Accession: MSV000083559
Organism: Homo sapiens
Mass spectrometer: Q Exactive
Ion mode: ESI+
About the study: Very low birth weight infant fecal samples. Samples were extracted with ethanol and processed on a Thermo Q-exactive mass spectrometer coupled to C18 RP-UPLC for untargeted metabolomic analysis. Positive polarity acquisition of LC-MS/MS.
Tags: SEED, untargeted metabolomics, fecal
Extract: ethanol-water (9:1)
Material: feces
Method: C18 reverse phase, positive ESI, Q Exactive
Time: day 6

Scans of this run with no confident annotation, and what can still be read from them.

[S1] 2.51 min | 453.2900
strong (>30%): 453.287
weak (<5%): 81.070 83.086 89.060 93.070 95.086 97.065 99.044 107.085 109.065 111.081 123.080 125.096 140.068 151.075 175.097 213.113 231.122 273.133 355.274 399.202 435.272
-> Fragments with one fitting formula: 107.085 C8H11+, 95.086 C7H11+, 93.070 C7H9+, 89.060 C4H9O2+, 83.086 C6H11+, 81.070 C6H9+.

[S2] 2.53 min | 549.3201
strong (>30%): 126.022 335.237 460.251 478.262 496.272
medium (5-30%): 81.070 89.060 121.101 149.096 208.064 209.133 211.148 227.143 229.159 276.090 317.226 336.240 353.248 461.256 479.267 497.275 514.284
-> Ion C26H49N2O8S+, likely [M+NH4]+ of C26H45NO8S; structure open. Class: Steroids and steroid derivatives. A better scan would help confirm this.
Fragment ions: 81.070 C6H9+; 89.060 C4H9O2+; 121.101 C9H13+; 126.022 C2H8NO3S+; 149.096 C10H13O+; 208.064 C7H14NO4S+; 211.148 C16H19+; 227.143 C16H19O+; 229.159 C16H21O+; 276.090 C11H18NO5S+; 317.226 C16H33N2O2S+; 460.251 C26H38NO4S+ loss of H11NO4; 478.262 C26H40NO5S+ loss of H9NO3; 496.272 C26H42NO6S+ loss of 2 H2O + NH3; 514.284 C26H44NO7S+ loss of H2O + NH3

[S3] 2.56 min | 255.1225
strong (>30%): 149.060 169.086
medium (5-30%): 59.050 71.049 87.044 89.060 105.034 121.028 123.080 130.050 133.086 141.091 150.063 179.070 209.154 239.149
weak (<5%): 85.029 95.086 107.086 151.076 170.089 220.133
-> Tentatively 2-[2-(2-hydroxyethoxy)ethoxy]ethyl benzoate, O=C(OCCOCCOCCO)c1ccccc1 (C13H18O5, [M+H]+). Class: Benzene and substituted derivatives.
Structure candidates for C13H18O5 [M+H]+, most likely first: 2-[2-(2-hydroxyethoxy)ethoxy]ethyl benzoate, O=C(OCCOCCOCCO)c1ccccc1: 0.59; none of these: 0.41
Fragment ions: 59.050 C3H7O+ loss of C10H12O4; 71.049 C4H7O+ loss of C9H12O4; 85.029 C4H5O2+ loss of C9H14O3; 87.044 C4H7O2+ loss of C9H12O3; 89.060 C4H9O2+ loss of C9H10O3; 95.086 C7H11+ loss of C6H8O5; 105.034 C7H5O+ loss of C6H14O4; 121.028 C7H5O2+ loss of C6H14O3; 123.080 C8H11O+ loss of C5H8O4; 133.086 C6H13O3+ loss of C7H6O2; 141.091 C8H13O2+ loss of C5H6O3; 149.060 C9H9O2+ loss of C4H10O3; 151.076 C9H11O2+ loss of C4H8O3; 169.086 C9H13O3+ loss of C4H6O2; 179.070 C10H11O3+ loss of C3H8O2

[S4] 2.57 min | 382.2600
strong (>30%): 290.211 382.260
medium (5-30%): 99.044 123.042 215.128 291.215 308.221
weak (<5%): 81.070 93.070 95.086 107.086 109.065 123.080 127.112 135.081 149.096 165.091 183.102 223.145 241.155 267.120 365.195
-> Tentative composition C21H36NO5+.
Fragment ions: 81.070 C6H9+; 93.070 C7H9+; 95.086 C7H11+; 99.044 C5H7O2+; 107.086 C8H11+; 109.065 C7H9O+; 123.080 C8H11O+; 127.112 C8H15O+; 135.081 C9H11O+; 149.096 C10H13O+; 165.091 C10H13O2+; 183.102 C10H15O3+ loss of C11H21NO2; 215.128 C11H19O4+ loss of C10H17NO; 290.211 C18H28NO2+ loss of C3H8O3; 308.221 C18H30NO3+ loss of C3H6O2; 382.260 C21H36NO5+ (precursor)

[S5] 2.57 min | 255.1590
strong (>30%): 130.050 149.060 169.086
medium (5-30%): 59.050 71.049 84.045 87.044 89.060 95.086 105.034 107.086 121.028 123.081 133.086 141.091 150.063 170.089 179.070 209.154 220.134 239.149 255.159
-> Ion C14H23O4+, likely [M+H]+ of C14H22O4; structure open.
Fragment ions: 59.050 C3H7O+ loss of C11H16O3; 71.049 C4H7O+ loss of C10H16O3; 87.044 C4H7O2+ loss of C10H16O2; 95.086 C7H11+ loss of C7H12O4; 105.034 C7H5O+ loss of C7H18O3; 107.086 C8H11+ loss of C6H12O4; 121.028 C7H5O2+ loss of C7H18O2; 123.081 C8H11O+ loss of C6H12O3; 141.091 C8H13O2+ loss of C6H10O2; 169.086 C9H13O3+ loss of C5H10O; 209.154 C13H21O2+ loss of CH2O2; 255.159 C14H23O4+ (precursor)

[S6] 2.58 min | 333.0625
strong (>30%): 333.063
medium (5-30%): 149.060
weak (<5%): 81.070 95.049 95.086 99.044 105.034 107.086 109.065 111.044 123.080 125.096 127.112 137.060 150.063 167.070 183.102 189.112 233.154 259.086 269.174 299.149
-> Tentatively Sulfadimethoxine, COc1cc(NS(=O)(=O)c2ccc(N)cc2)nc(OC)n1 or a related isomer (C12H14N4O4S, [M+Na]+). Another ion of the same compound would help confirm this.
Fragment ions: 81.070 C6H9+; 95.049 C6H7O+; 95.086 C7H11+; 99.044 C5H7O2+; 105.034 C7H5O+; 107.086 C8H11+; 109.065 C7H9O+; 111.044 C6H7O2+; 123.080 C8H11O+; 125.096 C8H13O+; 137.060 C8H9O2+ loss of C4H5N4NaO2S; 149.060 C9H9O2+ loss of C3H5N4NaO2S; 167.070 C9H11O3+ loss of C3H3N4NaOS; 183.102 C11H14NNa+•; 333.063 C12H14N4NaO4S+ (precursor)

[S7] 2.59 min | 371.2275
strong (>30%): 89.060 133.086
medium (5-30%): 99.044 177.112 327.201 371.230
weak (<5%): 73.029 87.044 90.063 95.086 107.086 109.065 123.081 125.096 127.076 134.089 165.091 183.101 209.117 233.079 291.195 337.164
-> Likely Octaethylene glycol, OCCOCCOCCOCCOCCOCCOCCOCCO or a close isomer (C16H34O9, [M+H]+). Class: Organooxygen compounds.
Structure candidates for C16H34O9 [M+H]+, most likely first: Octaethylene glycol, OCCOCCOCCOCCOCCOCCOCCOCCO: 0.43; none of these: 0.57
Fragment ions: 73.029 C3H5O2+; 87.044 C4H7O2+; 89.060 C4H9O2+; 99.044 C5H7O2+; 133.086 C6H13O3+; 177.112 C8H17O4+ loss of C8H18O5; 327.201 C14H31O8+ loss of C2H4O; 371.230 C16H35O9+ (precursor)

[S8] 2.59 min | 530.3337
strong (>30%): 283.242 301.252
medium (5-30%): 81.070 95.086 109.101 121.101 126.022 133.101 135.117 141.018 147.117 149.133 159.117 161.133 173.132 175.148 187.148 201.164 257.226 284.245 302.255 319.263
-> Ion C27H48NO9+, likely [M+NH4]+ of C27H44O9; structure open. Class: Steroids and steroid derivatives.
Fragment ions: 81.070 C6H9+; 95.086 C7H11+; 109.101 C8H13+; 121.101 C9H13+; 133.101 C10H13+; 135.117 C10H15+; 141.018 C6H5O4+; 147.117 C11H15+; 149.133 C11H17+; 159.117 C12H15+; 161.133 C12H17+; 173.132 C13H17+; 175.148 C13H19+; 187.148 C14H19+; 201.164 C15H21+; 257.226 C19H29+; 283.242 C21H31+; 301.252 C21H33O+; 319.263 C21H35O2+

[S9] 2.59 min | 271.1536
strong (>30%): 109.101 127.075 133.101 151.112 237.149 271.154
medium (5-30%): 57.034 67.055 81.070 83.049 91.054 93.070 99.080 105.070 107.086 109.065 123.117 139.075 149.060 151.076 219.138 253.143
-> Tentative composition C14H23O5+. A better scan would help confirm this.
Fragment ions: 57.034 C3H5O+; 67.055 C5H7+; 81.070 C6H9+ loss of C8H14O5; 83.049 C5H7O+ loss of C9H16O4; 91.054 C7H7+ loss of C7H16O5; 93.070 C7H9+ loss of C7H14O5; 99.080 C6H11O+ loss of C8H12O4; 105.070 C8H9+ loss of C6H14O5; 107.086 C8H11+ loss of C6H12O5; 109.065 C7H9O+ loss of C7H14O4; 109.101 C8H13+ loss of C6H10O5; 123.117 C9H15+ loss of C5H8O5; 127.075 C7H11O2+ loss of C7H12O3; 133.101 C10H13+ loss of C4H10O5; 139.075 C8H11O2+ loss of C6H12O3; 149.060 C9H9O2+ loss of C5H14O3; 151.076 C9H11O2+ loss of C5H12O3; 151.112 C10H15O+ loss of C4H8O4; 253.143 C14H21O4+ loss of H2O; 271.154 C14H23O5+ (precursor)

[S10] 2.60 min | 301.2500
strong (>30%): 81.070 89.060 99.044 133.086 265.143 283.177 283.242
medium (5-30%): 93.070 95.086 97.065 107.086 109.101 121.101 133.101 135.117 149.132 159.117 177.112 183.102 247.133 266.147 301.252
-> Tentative composition C21H33O+. A better scan would help confirm this.

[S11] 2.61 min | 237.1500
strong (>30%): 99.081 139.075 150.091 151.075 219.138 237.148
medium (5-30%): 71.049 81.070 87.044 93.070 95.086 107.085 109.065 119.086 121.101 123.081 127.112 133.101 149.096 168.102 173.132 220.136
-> Ion C14H21O3+, likely [M+H]+ of C14H20O3; structure open.
Fragment ions: 71.049 C4H7O+ loss of C10H14O2; 81.070 C6H9+ loss of C8H12O3; 87.044 C4H7O2+ loss of C10H14O; 93.070 C7H9+ loss of C7H12O3; 95.086 C7H11+ loss of C7H10O3; 99.081 C6H11O+ loss of C8H10O2; 107.085 C8H11+ loss of C6H10O3; 109.065 C7H9O+ loss of C7H12O2; 119.086 C9H11+ loss of C5H10O3; 121.101 C9H13+ loss of C5H8O3; 123.081 C8H11O+ loss of C6H10O2; 127.112 C8H15O+ loss of C6H6O2; 133.101 C10H13+ loss of C4H8O3; 139.075 C8H11O2+ loss of C6H10O; 149.096 C10H13O+ loss of C4H8O2; 151.075 C9H11O2+ loss of C5H10O; 173.132 C13H17+ loss of CH2O2 + H2O; 219.138 C14H19O2+ loss of H2O; 237.148 C14H21O3+ (precursor)

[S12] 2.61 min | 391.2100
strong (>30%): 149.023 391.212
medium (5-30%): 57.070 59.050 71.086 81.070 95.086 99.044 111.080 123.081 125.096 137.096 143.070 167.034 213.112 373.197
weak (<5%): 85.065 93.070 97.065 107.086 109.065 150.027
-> Ion C20H32NaO6+, likely [M+Na]+ of C20H32O6; structure open.
Fragment ions: 57.070 C4H9+; 59.050 C3H7O+; 71.086 C5H11+; 81.070 C6H9+; 85.065 C5H9O+; 93.070 C7H9+; 95.086 C7H11+; 97.065 C6H9O+; 99.044 C5H7O2+; 107.086 C8H11+; 109.065 C7H9O+; 111.080 C7H11O+; 123.081 C8H11O+; 125.096 C8H13O+; 137.096 C9H13O+; 143.070 C7H11O3+; 149.023 C8H5O3+; 167.034 C8H7O4+; 213.112 C11H17O4+ loss of C9H15NaO2; 373.197 C20H30NaO5+ loss of H2O; 391.212 C20H32NaO6+ (precursor)

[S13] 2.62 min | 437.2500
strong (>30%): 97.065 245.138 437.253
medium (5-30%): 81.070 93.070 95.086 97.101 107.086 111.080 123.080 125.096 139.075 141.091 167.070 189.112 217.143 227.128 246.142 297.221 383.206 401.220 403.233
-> Formula candidates: C24H37O7+ (score 0.55, explains 89%); C22H38NaO7+ (score 0.20, explains 89%). Assuming C24H37O7+: main product ions: 383.206 C20H31O7+, 297.221 C21H29O+, 245.138 C12H21O5+, 227.128 C12H19O4+, 217.143 C11H21O4+, 189.112 C9H17O4+, 167.070 C9H11O3+, 141.091 C8H13O2+, 139.075 C8H11O2+, 125.096 C8H13O+, 123.080 C8H11O+, 111.080 C7H11O+, 107.086 C8H11+, 97.101 C7H13+, 97.065 C6H9O+, 95.086 C7H11+, 93.070 C7H9+, 81.070 C6H9+.

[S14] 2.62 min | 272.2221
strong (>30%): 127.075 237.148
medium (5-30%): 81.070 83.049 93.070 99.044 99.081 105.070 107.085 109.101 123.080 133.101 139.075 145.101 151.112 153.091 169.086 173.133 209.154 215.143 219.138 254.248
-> Ion C15H30NO3+, likely [M+NH4]+ of C15H26O3; structure open.
Fragment ions: 81.070 C6H9+ loss of C9H21NO3; 83.049 C5H7O+ loss of C10H23NO2; 93.070 C7H9+ loss of C8H21NO3; 99.044 C5H7O2+ loss of C10H23NO; 99.081 C6H11O+ loss of C9H19NO2; 105.070 C8H9+ loss of C7H21NO3; 107.085 C8H11+ loss of C7H19NO3; 109.101 C8H13+ loss of C7H17NO3; 123.080 C8H11O+ loss of C7H19NO2; 127.075 C7H11O2+ loss of C8H19NO; 133.101 C10H13+ loss of C5H17NO3; 139.075 C8H11O2+ loss of C7H19NO; 145.101 C11H13+ loss of C4H17NO3; 173.133 C13H17+ loss of C2H13NO3; 209.154 C13H21O2+ loss of C2H9NO

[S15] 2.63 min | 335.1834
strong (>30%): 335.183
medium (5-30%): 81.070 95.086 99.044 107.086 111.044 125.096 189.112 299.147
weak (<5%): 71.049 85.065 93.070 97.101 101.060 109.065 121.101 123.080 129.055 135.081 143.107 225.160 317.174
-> Ion C17H28NaO5+, likely [M+Na]+ of C17H28O5; structure open. A better scan would help confirm this.
Fragment ions: 71.049 C4H7O+; 81.070 C6H9+; 85.065 C5H9O+; 93.070 C7H9+; 95.086 C7H11+; 97.101 C7H13+; 99.044 C5H7O2+; 101.060 C5H9O2+; 107.086 C8H11+; 109.065 C7H9O+; 111.044 C6H7O2+; 121.101 C9H13+; 123.080 C8H11O+; 125.096 C8H13O+; 129.055 C6H9O3+; 135.081 C9H11O+; 143.107 C8H15O2+ loss of C9H13NaO3; 189.112 C9H17O4+ loss of C8H11NaO; 317.174 C17H26NaO4+ loss of H2O; 335.183 C17H28NaO5+ (precursor)

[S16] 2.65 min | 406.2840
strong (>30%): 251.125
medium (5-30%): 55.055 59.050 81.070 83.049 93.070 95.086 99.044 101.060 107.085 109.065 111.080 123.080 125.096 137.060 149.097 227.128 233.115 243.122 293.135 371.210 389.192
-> Fragments with one fitting formula: 107.085 C8H11+, 95.086 C7H11+, 93.070 C7H9+, 81.070 C6H9+, 59.050 C3H7O+, 55.055 C4H7+.

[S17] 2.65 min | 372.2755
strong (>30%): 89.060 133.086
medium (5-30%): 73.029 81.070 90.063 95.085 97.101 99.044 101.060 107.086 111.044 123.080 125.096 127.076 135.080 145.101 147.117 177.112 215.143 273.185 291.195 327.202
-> Tentative composition C20H38NO5+.
Fragment ions: 73.029 C3H5O2+; 81.070 C6H9+; 95.085 C7H11+; 97.101 C7H13+; 99.044 C5H7O2+; 101.060 C5H9O2+; 107.086 C8H11+; 111.044 C6H7O2+; 123.080 C8H11O+; 125.096 C8H13O+; 127.076 C7H11O2+; 135.080 C9H11O+; 145.101 C11H13+; 147.117 C11H15+; 273.185 C18H25O2+ loss of C2H13NO3; 291.195 C18H27O3+ loss of C2H11NO2

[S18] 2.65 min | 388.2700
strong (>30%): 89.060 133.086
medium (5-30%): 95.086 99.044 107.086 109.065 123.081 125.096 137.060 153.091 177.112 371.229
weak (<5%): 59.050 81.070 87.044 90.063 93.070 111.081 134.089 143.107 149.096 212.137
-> Ion C20H38NO6+, likely [M+NH4]+ of C20H34O6; structure open.
Fragment ions: 89.060 C4H9O2+; 95.086 C7H11+; 99.044 C5H7O2+; 107.086 C8H11+; 109.065 C7H9O+; 111.081 C7H11O+; 123.081 C8H11O+; 125.096 C8H13O+; 133.086 C6H13O3+; 137.060 C8H9O2+; 153.091 C9H13O2+; 177.112 C8H17O4+

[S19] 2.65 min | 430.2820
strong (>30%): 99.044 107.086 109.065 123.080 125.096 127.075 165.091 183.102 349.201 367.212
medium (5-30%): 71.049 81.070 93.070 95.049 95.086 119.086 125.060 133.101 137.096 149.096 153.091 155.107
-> Ion C22H40NO7+, likely [M+NH4]+ of C22H36O7; structure open. A better scan would help confirm this.
Fragment ions: 71.049 C4H7O+; 81.070 C6H9+; 93.070 C7H9+; 95.049 C6H7O+; 95.086 C7H11+; 99.044 C5H7O2+; 107.086 C8H11+; 109.065 C7H9O+; 119.086 C9H11+; 123.080 C8H11O+; 125.060 C7H9O2+; 125.096 C8H13O+; 127.075 C7H11O2+; 133.101 C10H13+; 137.096 C9H13O+; 149.096 C10H13O+; 153.091 C9H13O2+; 155.107 C9H15O2+; 165.091 C10H13O2+; 183.102 C10H15O3+; 349.201 C20H29O5+ loss of C2H11NO2; 367.212 C20H31O6+ loss of C2H9NO

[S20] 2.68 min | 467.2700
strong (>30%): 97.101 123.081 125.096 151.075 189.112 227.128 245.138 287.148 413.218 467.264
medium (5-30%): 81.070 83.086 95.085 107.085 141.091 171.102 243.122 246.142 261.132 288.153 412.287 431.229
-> Fragments with one fitting formula: 171.102 C9H15O3+, 107.085 C8H11+, 97.101 C7H13+, 95.085 C7H11+, 83.086 C6H11+, 81.070 C6H9+.

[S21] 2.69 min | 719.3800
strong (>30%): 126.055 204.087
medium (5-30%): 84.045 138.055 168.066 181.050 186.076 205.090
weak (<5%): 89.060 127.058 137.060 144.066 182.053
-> Tentative composition C34H59N2O12S+.
Fragment ions: 84.045 C4H6NO+; 89.060 C4H9O2+; 126.055 C6H8NO2+; 138.055 C7H8NO2+; 168.066 C8H10NO3+; 181.050 C9H9O4+; 186.076 C8H12NO4+; 204.087 C8H14NO5+

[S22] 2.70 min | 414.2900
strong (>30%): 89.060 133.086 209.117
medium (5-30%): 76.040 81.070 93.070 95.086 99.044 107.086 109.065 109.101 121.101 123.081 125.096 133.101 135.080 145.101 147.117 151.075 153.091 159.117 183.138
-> Fragments with one fitting formula: 159.117 C12H15+, 147.117 C11H15+, 145.101 C11H13+, 133.101 C10H13+, 121.101 C9H13+, 109.101 C8H13+, 107.086 C8H11+, 95.086 C7H11+, 93.070 C7H9+, 89.060 C4H9O2+, 81.070 C6H9+, 76.040 C2H6NO2+.
